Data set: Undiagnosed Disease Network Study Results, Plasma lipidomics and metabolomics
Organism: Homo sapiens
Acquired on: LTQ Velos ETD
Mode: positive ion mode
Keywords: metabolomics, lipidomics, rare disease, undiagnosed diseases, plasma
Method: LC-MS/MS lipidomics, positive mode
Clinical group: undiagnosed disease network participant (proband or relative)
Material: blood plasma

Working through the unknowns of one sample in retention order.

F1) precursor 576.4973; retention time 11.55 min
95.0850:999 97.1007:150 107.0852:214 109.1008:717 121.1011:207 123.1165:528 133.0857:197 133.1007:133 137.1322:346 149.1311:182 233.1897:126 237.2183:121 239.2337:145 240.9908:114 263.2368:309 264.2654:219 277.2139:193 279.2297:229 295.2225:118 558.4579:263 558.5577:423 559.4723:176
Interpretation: Likely formula C36H62O4 ([M+NH4]+, ion C36H66NO4+).
Peak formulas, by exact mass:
m/z 95.0850 C7H11+
m/z 97.1007 C7H13+
m/z 107.0852 C8H11+
m/z 109.1008 C8H13+
m/z 121.1011 C9H13+
m/z 123.1165 C9H15+
m/z 133.1007 C10H13+
m/z 137.1322 C10H17+
m/z 233.1897 C16H25O+
m/z 263.2368 C18H31O+
m/z 559.4723 C36H63O4+

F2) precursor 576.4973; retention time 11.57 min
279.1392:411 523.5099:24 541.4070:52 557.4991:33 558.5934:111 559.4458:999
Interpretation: The ion is C36H66NO4+. A better scan would help confirm this. Much of the strong signal is not assigned to this ion.

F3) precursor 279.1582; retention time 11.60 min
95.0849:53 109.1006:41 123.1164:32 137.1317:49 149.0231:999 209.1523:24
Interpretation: [M+H]+ of C16H22O4; a weak lead is Dibutyl phthalate, CCCCOC(=O)c1ccccc1C(=O)OCCCC or something close to it.
Structure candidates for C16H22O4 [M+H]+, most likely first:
Dibutyl phthalate, CCCCOC(=O)c1ccccc1C(=O)OCCCC: 0.51
Diisobutyl phthalate, CC(C)COC(=O)c1ccccc1C(=O)OCC(C)C: 0.07
MEHP, CCCCC(CC)COC(=O)c1ccccc1C(=O)O: 0.05
something else: 0.37
Peak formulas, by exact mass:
m/z 95.0849 C7H11+
m/z 109.1006 C8H13+
m/z 137.1317 C10H17+
m/z 149.0231 C8H5O3+
